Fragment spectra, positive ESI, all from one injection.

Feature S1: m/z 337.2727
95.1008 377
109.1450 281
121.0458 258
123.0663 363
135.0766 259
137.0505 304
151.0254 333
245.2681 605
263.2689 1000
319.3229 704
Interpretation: Tentative composition C21H37O3+. tR 2622 s.

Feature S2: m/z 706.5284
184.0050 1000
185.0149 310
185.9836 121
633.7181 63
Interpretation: Candidate ion formulas, none certain: C38H78NO6P2+ 0.27. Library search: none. tR 2823 s.

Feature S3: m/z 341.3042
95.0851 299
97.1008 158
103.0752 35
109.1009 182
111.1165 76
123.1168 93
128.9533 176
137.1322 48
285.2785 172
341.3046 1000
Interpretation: Tentatively the lipid MG 18:0 (C21H42O4, [M+H-H2O]+). (p = 0.54). tR 1788 s.
Fragment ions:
  95.0851: C7H11+
  97.1008: C7H13+
  103.0752: C5H11O2+
  109.1009: C8H13+
  111.1165: C8H15+
  123.1168: C9H15+
  137.1322: C10H17+
  285.2785: C18H37O2+ (C3H4O lost)
  341.3046: C21H41O3+ (precursor)

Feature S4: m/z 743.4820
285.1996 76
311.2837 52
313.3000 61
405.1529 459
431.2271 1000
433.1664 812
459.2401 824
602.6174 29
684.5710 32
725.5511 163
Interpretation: Tentative composition C38H73NaO10P+. Much of the strong signal is not assigned to this ion. tR 2404 s.

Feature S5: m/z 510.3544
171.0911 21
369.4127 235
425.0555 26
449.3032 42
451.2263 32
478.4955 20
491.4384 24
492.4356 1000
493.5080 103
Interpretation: Tentative composition C25H53NO7P+. Much of the strong signal is not assigned to this ion. tR 1799 s.

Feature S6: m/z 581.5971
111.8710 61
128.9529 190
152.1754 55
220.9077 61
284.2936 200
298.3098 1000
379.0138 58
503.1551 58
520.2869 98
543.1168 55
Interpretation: Candidate ion formulas, none certain: C37H77N2O2+ 0.20. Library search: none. tR 1847 s.

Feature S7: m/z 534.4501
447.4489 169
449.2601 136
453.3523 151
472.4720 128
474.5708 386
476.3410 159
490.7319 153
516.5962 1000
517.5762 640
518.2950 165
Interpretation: Tentative composition C33H60NO4+. A better scan would help confirm this. Much of the strong signal is not assigned to this ion. tR 2720 s.

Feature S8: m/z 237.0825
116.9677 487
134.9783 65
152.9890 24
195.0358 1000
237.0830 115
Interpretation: Likely calcium adduct ion: CaC8H21O3S+. (p = 0.93). tR 2442 s.

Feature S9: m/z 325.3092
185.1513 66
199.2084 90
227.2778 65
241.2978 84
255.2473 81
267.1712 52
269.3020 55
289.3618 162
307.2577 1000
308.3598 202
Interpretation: Tentative composition C21H41O2+. Another ion of the same compound would help confirm this. Much of the strong signal is not assigned to this ion. tR 2405 s.

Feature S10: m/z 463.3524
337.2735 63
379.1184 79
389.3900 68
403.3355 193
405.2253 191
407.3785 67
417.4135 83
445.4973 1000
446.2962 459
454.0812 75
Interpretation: Tentative composition C27H47N2O4+. A better scan would help confirm this. tR 2069 s.

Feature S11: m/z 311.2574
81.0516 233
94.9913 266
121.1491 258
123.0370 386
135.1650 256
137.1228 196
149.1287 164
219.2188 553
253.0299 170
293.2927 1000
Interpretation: The ion is C19H35O3+. A better scan would help confirm this. tR 2460 s.

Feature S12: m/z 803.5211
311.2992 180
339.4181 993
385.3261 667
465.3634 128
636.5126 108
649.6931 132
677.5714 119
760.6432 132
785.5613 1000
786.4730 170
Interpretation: Tentative composition C46H76O9P+. Another ion of the same compound would help confirm this. Much of the strong signal is not assigned to this ion. tR 2515 s.

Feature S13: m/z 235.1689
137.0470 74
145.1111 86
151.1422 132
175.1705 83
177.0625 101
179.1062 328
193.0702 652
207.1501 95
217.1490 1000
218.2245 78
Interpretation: Tentative composition C15H23O2+. A better scan would help confirm this. Much of the strong signal is not assigned to this ion. tR 1962 s.

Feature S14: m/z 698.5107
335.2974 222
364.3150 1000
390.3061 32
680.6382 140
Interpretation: The ion is C39H73NO7P+. A better scan would help confirm this. tR 3273 s.

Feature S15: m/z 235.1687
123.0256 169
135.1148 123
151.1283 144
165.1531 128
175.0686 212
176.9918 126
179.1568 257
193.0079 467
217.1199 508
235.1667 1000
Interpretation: No formula scored well. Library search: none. tR 1807 s.

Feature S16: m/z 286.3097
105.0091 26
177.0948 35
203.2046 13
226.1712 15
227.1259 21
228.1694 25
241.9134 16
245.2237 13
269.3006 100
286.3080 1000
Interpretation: No formula scored well. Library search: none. tR 1953 s.

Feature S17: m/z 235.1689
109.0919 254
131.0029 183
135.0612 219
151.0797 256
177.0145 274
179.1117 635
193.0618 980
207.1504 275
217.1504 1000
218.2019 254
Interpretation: Tentative composition C15H23O2+. Much of the strong signal is not assigned to this ion. tR 1885 s.

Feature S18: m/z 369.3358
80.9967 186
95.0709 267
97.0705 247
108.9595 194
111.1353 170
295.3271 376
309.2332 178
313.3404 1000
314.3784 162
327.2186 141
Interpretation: The ion is C23H45O3+. A better scan would help confirm this. tR 2313 s.

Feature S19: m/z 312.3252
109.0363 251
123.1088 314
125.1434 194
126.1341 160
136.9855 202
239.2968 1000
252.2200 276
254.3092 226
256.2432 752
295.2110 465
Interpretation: Tentative composition C20H42NO+. tR 1923 s.

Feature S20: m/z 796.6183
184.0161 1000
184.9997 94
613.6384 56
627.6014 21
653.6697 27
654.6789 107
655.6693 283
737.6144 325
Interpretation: Tentative composition C46H87NO7P+. (p = 0.73). tR 3410 s.
Fragment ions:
  184.0161: C7H7NO3P+
  184.9997: C7H6O4P+

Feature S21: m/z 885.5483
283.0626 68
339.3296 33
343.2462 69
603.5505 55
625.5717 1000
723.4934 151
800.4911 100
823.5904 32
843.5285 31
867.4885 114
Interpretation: Tentatively the lipid PI 38:5 (C47H81O13P, [M+H]+). A better scan would help confirm this. (p = 0.69). tR 2751 s.
Fragment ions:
  343.2462: C19H35O5+
  603.5505: C43H71O+
  625.5717: C46H73+
  723.4934: C41H72O8P+

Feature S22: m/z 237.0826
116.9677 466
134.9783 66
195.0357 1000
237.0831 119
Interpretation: Likely calcium adduct ion: CaC8H21O3S+. (p = 0.93). tR 1946 s.

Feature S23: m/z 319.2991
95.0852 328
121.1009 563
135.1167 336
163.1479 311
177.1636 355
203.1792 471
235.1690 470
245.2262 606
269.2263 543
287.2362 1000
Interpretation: Tentative composition C22H39O+. (p = 0.53). tR 1927 s.
Fragment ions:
  95.0852: C7H11+
  121.1009: C9H13+
  135.1167: C10H15+
  163.1479: C12H19+
  177.1636: C13H21+
  203.1792: C15H23+
  245.2262: C18H29+ (C4H10O lost)

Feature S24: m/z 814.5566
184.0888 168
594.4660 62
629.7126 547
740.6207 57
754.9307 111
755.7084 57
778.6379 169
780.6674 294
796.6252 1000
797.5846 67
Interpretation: Tentative composition C44H81NO10P+. Much of the strong signal is not assigned to this ion. tR 2594 s.

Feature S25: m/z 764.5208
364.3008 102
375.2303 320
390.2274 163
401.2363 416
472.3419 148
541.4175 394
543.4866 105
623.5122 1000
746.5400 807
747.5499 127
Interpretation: Tentative composition C43H75NO8P+. tR 2574 s.

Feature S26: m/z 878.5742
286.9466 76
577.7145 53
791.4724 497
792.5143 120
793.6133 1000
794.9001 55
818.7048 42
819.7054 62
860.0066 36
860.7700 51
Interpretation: Tentative composition C45H85NO13P+. Another ion of the same compound would help confirm this. Much of the strong signal is not assigned to this ion. tR 2787 s.

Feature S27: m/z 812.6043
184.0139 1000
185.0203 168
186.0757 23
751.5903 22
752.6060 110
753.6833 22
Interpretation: Tentative composition C46H85NO8P+. The selected precursor is its M+2 isotope peak. tR 3380 s.

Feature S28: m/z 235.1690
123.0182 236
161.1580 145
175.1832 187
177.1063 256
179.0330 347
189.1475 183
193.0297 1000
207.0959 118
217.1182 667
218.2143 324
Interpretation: Tentative composition C15H23O2+. A better scan would help confirm this. Much of the strong signal is not assigned to this ion. tR 2024 s.

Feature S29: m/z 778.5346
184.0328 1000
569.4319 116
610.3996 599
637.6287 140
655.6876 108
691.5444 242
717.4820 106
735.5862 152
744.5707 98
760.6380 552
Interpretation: Tentative composition C44H77NO8P+. A better scan would help confirm this. tR 2731 s.

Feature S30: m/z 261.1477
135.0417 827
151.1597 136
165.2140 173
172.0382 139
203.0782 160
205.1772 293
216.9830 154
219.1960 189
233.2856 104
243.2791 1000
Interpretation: Tentative composition C16H21O3+. A better scan would help confirm this. Much of the strong signal is not assigned to this ion. tR 1933 s.

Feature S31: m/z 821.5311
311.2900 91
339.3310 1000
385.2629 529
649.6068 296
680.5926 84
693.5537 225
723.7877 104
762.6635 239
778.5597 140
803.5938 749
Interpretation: Tentative composition C46H78O10P+. A better scan would help confirm this. Much of the strong signal is not assigned to this ion. tR 2471 s.

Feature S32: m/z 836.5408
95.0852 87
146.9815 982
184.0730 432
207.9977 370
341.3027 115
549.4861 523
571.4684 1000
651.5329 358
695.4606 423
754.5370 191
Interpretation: Tentative composition C46H79NO10P+. (p = 0.78). tR 3131 s.
Fragment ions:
  95.0852: C7H11+
  184.0730: C5H15NO4P+
  549.4861: C35H65O4+
  695.4606: C39H68O8P+
  754.5370: C42H77NO8P+ (C4H2O2 lost)

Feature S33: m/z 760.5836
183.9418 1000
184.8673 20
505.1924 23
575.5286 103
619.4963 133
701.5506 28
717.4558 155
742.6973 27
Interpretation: Tentative composition C42H83NO8P+. A better scan would help confirm this. tR 3064 s.

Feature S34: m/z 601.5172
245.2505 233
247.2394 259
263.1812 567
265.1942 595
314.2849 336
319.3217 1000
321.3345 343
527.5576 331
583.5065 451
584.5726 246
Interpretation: Tentative composition C39H69O4+. A better scan would help confirm this. tR 2735 s.

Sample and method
Species: Homo sapiens
MS platform: LTQ Orbitrap Velos
Sample metadata: time: 0 hours; material: Calu-3 2B4 cells; treatment: icMERS-CoV infection; method: lipidomics, positive mode
Study: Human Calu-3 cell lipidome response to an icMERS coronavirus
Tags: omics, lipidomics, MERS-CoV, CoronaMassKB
